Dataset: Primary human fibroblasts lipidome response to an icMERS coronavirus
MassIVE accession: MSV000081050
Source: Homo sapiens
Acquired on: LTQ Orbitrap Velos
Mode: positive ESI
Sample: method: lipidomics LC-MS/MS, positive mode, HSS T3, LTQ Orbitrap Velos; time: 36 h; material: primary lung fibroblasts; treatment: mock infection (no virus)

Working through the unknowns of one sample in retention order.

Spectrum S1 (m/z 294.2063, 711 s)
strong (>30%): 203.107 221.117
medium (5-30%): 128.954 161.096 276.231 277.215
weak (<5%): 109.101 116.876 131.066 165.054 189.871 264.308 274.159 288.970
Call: Likely formula C17H24O3 ([M+NH4]+, ion C17H28NO3+). Class: Benzene and substituted derivatives. Estimated probability 0.80.
Assigned peaks: 161.096 C11H13O+; 221.117 C13H17O3+ (C4H11N lost)

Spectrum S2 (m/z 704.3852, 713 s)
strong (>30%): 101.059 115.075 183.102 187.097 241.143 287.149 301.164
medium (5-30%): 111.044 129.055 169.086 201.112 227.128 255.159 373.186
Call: Candidate ion formulas, none certain: C34H58NO14+ 0.61. If right, neutral C34H54O14, [M+NH4]+. Under C34H58NO14+: assigned ions: 373.186 C18H29O8+, 301.164 C15H25O6+, 287.149 C14H23O6+, 255.159 C14H23O4+, 241.143 C13H21O4+, 227.128 C12H19O4+, 201.112 C10H17O4+, 187.097 C9H15O4+, 183.102 C10H15O3+, 169.086 C9H13O3+, 129.055 C6H9O3+, 115.075 C6H11O2+, 111.044 C6H7O2+, 101.059 C5H9O2+. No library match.

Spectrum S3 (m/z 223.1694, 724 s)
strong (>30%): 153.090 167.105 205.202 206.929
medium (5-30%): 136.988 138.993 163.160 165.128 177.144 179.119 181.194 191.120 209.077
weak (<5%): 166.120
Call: The ion is C14H23O2+. This scan alone may not settle the call. Some main peaks are unassigned, so the spectrum may be mixed.

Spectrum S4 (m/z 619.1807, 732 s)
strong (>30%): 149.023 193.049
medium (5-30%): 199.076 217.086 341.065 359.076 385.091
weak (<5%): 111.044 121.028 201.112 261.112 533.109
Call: Ion formula probably C33H31O12+. This ion alone may not settle the call. Estimated probability 0.73.
Assigned peaks: 149.023 C8H5O3+; 193.049 C10H9O4+; 199.076 C13H11O2+; 217.086 C13H13O3+; 341.065 C18H13O7+; 359.076 C18H15O8+; 385.091 C20H17O8+

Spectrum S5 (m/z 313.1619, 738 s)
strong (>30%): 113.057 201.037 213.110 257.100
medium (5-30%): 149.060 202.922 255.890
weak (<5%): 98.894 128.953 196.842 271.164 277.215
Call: Likely formula C14H26O6 ([M+Na]+, ion C14H26NaO6+). Estimated probability 0.74.
Ranked candidates for C14H26O6 [M+Na]+: CC(C)(C)OC(=O)OCCCCOC(=O)OC(C)(C)C (in silico), p=0.14; none of these, p=0.86
Assigned peaks: 113.057 C4H10NaO2+; 149.060 C9H9O2+; 201.037 C6H10NaO6+; 213.110 C9H18NaO4+; 257.100 C10H18NaO6+ (C4H8 lost)

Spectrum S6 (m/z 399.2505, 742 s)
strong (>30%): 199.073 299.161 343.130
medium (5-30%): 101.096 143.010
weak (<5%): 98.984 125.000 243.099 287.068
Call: Likely Tri(butoxyethyl)phosphate, CCCCOCCOP(=O)(OCCOCCCC)OCCOCCCC (C18H39O7P, [M+H]+). Class: Organic phosphoric acids and derivatives. Estimated probability 0.90.
Ranked candidates for C18H39O7P [M+H]+: Tri(butoxyethyl)phosphate, CCCCOCCOP(=O)(OCCOCCCC)OCCOCCCC, p=0.90; none of these, p=0.10
Assigned peaks: 98.984 H4O4P+; 101.096 C6H13O+ (*CCOCCCC); 143.010 C2H8O5P+; 199.073 C6H16O5P+; 243.099 C8H20O6P+; 299.161 C12H28O6P+ (*OP(=O)(OCCOCCCC)OCCOCCCC)

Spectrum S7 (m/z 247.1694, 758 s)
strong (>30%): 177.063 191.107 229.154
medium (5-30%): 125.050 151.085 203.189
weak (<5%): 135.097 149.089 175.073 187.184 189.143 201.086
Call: Ion formula probably C16H23O2+. Estimated probability 0.79.
Assigned peaks: 191.107 C12H15O2+ (C4H8 lost)

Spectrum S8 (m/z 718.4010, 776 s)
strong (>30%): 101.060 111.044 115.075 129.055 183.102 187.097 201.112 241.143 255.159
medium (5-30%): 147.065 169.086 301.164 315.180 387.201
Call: Ion formula probably C35H60NO14+. Estimated probability 0.57.
Ranked candidates for C35H56O14 [M+NH4]+: O=C1CCCCOC(=O)CCCCC(=O)OCCCCOC(=O)CCCCC(=O)OCCCCOC(=O)CCCCC(=O)OCCCCO1 (in silico), p=0.09; CCC1CC(=O)OC(CC)CC(=O)OC(CC)CC(=O)OC(CC)CC(=O)OC(CC)CC(=O)OC(CC)CC(=O)OC(CC)CC(=O)O1, p=0.05; none of these, p=0.86
Assigned peaks: 101.060 C5H9O2+; 111.044 C6H7O2+; 115.075 C6H11O2+; 129.055 C6H9O3+; 147.065 C6H11O4+; 169.086 C9H13O3+; 183.102 C10H15O3+; 187.097 C9H15O4+; 201.112 C10H17O4+; 241.143 C13H21O4+; 255.159 C14H23O4+; 301.164 C15H25O6+; 315.180 C16H27O6+; 387.201 C19H31O8+

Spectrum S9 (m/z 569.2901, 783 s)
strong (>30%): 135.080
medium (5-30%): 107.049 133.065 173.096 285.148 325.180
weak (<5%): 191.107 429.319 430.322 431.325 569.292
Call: [M+H]+ of C36H40O6; a weak lead is CC(C)(c1ccc(O)cc1)c1ccc(OCC(O)COc2ccc(C(C)(C)c3ccc(OCC4CO4)cc3)cc2)cc1 or something close to it. Class: Benzene and substituted derivatives. Estimated probability 0.51.
Ranked candidates for C36H40O6 [M+H]+: CC1(C)c2ccc(cc2)OCC(O)COc2ccc(cc2)C(C)(C)c2ccc(cc2)OCC(O)COc2ccc1cc2, p=0.30; CC(C)(c1ccc(O)cc1)c1ccc(OCC(O)COc2ccc(C(C)(C)c3ccc(OCC4CO4)cc3)cc2)cc1, p=0.25; none of these, p=0.45
Assigned peaks: 107.049 C7H7O+; 133.065 C9H9O+; 135.080 C9H11O+; 173.096 C12H13O+; 285.148 C18H21O3+; 325.180 C21H25O3+; 569.292 C36H41O6+ (precursor)

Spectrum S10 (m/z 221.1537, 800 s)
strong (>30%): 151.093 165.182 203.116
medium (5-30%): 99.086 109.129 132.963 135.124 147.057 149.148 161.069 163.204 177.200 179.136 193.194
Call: The ion is C14H21O2+. This scan alone may not settle the call. Some main peaks are unassigned, so the spectrum may be mixed.

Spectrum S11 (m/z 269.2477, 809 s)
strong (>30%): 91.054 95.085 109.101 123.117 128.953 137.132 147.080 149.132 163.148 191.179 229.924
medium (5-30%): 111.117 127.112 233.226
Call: Likely formula C17H32O2 ([M+H]+, ion C17H33O2+). Estimated probability 0.84.
Assigned peaks: 91.054 C7H7+; 95.085 C7H11+; 109.101 C8H13+; 111.117 C8H15+; 123.117 C9H15+; 127.112 C8H15O+; 137.132 C10H17+; 191.179 C14H23+ (C3H10O2 lost); 233.226 C17H29+ (2 H2O lost)

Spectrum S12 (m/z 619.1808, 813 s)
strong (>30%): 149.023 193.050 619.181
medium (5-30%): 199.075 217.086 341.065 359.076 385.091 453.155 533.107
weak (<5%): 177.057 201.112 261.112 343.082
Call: Ion formula probably C33H31O12+. This ion alone may not settle the call. Estimated probability 0.51.
Assigned peaks: 149.023 C8H5O3+; 193.050 C10H9O4+; 199.075 C13H11O2+; 217.086 C13H13O3+; 341.065 C18H13O7+; 359.076 C18H15O8+; 385.091 C20H17O8+; 453.155 C25H25O8+; 533.107 C28H21O11+ (C5H10O lost); 619.181 C33H31O12+ (precursor)

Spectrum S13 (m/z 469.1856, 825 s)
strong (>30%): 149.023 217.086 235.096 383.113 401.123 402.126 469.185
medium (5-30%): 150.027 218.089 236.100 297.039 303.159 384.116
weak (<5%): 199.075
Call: Ion formula probably C26H29O8+. Estimated probability 0.76.
Assigned peaks: 149.023 C8H5O3+; 199.075 C13H11O2+; 217.086 C13H13O3+; 235.096 C13H15O4+; 297.039 C16H9O6+; 303.159 C18H23O4+; 383.113 C21H19O7+ (C5H10O lost); 401.123 C21H21O8+ (C5H8 lost); 469.185 C26H29O8+ (precursor)

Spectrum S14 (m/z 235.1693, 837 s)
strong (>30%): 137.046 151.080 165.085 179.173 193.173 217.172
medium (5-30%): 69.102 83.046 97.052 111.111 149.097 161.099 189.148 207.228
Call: The ion is C15H23O2+. This scan alone may not settle the call. Some main peaks are unassigned, so the spectrum may be mixed.

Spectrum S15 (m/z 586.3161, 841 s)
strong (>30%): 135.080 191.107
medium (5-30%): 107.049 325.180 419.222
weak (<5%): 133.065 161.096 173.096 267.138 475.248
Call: Tentatively CC(C)(c1ccc(O)cc1)c1ccc(OCC(O)COc2ccc(C(C)(C)c3ccc(OCC4CO4)cc3)cc2)cc1 (C36H40O6, [M+NH4]+). Class: Benzene and substituted derivatives. Estimated probability 0.57.
Ranked candidates for C36H40O6 [M+NH4]+: CC(C)(c1ccc(O)cc1)c1ccc(OCC(O)COc2ccc(C(C)(C)c3ccc(OCC4CO4)cc3)cc2)cc1, p=0.57; CC1(C)c2ccc(cc2)OCC(O)COc2ccc(cc2)C(C)(C)c2ccc(cc2)OCC(O)COc2ccc1cc2, p=0.12; none of these, p=0.31
Assigned peaks: 107.049 C7H7O+; 135.080 C9H11O+; 161.096 C11H13O+; 191.107 C12H15O2+; 267.138 C18H19O2+; 325.180 C21H25O3+; 419.222 C27H31O4+

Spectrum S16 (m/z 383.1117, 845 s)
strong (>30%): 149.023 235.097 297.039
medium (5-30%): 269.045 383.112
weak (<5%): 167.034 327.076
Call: Ion formula probably C21H19O7+. Estimated probability 0.64.
Assigned peaks: 149.023 C8H5O3+; 235.097 C13H15O4+; 269.045 C15H9O5+; 297.039 C16H9O6+ (C5H10O lost); 383.112 C21H19O7+ (precursor)

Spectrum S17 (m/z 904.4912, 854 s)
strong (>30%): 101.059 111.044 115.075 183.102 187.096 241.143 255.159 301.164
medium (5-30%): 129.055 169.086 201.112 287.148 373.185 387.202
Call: Low-mass fragments fit 129.055 C6H9O3+, 115.075 C6H11O2+, 111.044 C6H7O2+, 101.059 C5H9O2+. No formula scored well. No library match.

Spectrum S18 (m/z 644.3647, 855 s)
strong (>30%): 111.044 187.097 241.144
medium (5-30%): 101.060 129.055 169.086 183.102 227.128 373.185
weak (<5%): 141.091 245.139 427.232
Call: Low-mass fragments fit 169.086 C9H13O3+, 129.055 C6H9O3+, 111.044 C6H7O2+, 101.060 C5H9O2+. Candidate ion formulas, none certain: C32H54NO12+ 0.44. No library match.

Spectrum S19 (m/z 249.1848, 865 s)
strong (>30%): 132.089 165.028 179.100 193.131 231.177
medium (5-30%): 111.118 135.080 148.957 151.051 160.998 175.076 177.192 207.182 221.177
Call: The ion is C16H25O2+. This scan alone may not settle the call. Some main peaks are unassigned, so the spectrum may be mixed.

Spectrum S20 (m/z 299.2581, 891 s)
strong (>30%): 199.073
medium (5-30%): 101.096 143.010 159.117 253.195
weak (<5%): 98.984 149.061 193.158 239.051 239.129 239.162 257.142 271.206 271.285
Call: Low-mass fragments fit 101.096 C6H13O+. No formula scored well. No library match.

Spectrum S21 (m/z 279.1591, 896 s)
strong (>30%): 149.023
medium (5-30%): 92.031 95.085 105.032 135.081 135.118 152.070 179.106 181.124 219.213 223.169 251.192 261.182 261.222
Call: Likely formula C16H22O4 ([M+H]+, ion C16H23O4+). Class: Benzene and substituted derivatives. Estimated probability 0.86.
Ranked candidates for C16H22O4 [M+H]+: Dibutyl phthalate, CCCCOC(=O)c1ccccc1C(=O)OCCCC, p=0.19; Diisobutyl phthalate, CC(C)COC(=O)c1ccccc1C(=O)OCC(C)C, p=0.04; Octyl hydrogen phthalate, CCCCCCCCOC(=O)c1ccccc1C(=O)O, p=0.04; none of these, p=0.73
Assigned peaks: 95.085 C7H11+; 135.081 C9H11O+; 135.118 C10H15+; 149.023 C8H5O3+; 179.106 C11H15O2+; 223.169 C14H23O2+ (C2O2 lost)

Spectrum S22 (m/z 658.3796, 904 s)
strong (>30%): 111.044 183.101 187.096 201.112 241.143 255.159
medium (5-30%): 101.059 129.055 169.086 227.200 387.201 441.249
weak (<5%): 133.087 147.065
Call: Candidate ion formulas, none certain: C33H56NO12+ 0.78. If right, neutral C33H52O12, [M+NH4]+. Under C33H56NO12+: peaks explained: 441.249 C23H37O8+, 387.201 C19H31O8+, 255.159 C14H23O4+, 241.143 C13H21O4+, 227.200 C14H27O2+, 201.112 C10H17O4+, 187.096 C9H15O4+, 183.101 C10H15O3+, 169.086 C9H13O3+, 129.055 C6H9O3+, 111.044 C6H7O2+, 101.059 C5H9O2+. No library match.

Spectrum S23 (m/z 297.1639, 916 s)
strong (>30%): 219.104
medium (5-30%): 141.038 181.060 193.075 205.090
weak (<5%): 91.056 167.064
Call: The ion is C23H21+. This scan alone may not settle the call. Some main peaks are unassigned, so the spectrum may be mixed.

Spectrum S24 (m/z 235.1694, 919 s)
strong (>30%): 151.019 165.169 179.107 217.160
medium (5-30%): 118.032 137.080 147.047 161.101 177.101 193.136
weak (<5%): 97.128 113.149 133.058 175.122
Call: The ion is C15H23O2+. This scan alone may not settle the call.

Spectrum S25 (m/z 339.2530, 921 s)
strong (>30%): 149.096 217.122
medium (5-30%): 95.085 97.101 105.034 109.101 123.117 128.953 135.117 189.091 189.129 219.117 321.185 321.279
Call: Ion formula probably C20H35O4+.

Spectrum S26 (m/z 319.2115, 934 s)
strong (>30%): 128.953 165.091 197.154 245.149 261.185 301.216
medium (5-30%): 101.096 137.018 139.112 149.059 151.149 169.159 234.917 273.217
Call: Low-mass fragments fit 169.159 C11H21O+, 151.149 C11H19+, 139.112 C9H15O+. No formula scored well. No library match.

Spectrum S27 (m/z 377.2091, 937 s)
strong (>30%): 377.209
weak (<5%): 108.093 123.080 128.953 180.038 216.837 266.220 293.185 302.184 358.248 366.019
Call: Tentatively etretinate, CCOC(=O)C=C(C)C=CC=C(C)C=Cc1c(C)cc(OC)c(C)c1C (C23H30O3, [M+Na]+).

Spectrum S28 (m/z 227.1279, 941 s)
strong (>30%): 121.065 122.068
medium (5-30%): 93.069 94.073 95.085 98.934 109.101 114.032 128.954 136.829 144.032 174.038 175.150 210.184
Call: The ion is C12H19O4+. This scan alone may not settle the call. Some main peaks are unassigned, so the spectrum may be mixed.

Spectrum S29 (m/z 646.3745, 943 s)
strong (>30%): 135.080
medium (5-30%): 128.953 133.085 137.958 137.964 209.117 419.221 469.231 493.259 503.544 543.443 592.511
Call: Likely formula C39H48O7 ([M+NH4]+, ion C39H52NO7+). Class: Benzene and substituted derivatives. Estimated probability 0.92.
Ranked candidates for C39H48O7 [M+NH4]+: CC(C)OCC(O)COc1ccc(C(C)(C)c2ccc(OCC(O)COc3ccc(C(C)(C)c4ccc(O)cc4)cc3)cc2)cc1 (in silico), p=0.14; CC(C)Oc1ccc(C(C)(C)c2ccc(OCC(O)COc3ccc(C(C)(C)c4ccc(OCC(O)CO)cc4)cc3)cc2)cc1 (in silico), p=0.04; none of these, p=0.82
Assigned peaks: 135.080 C9H11O+; 209.117 C12H17O3+; 419.221 C27H31O4+; 493.259 C30H37O6+
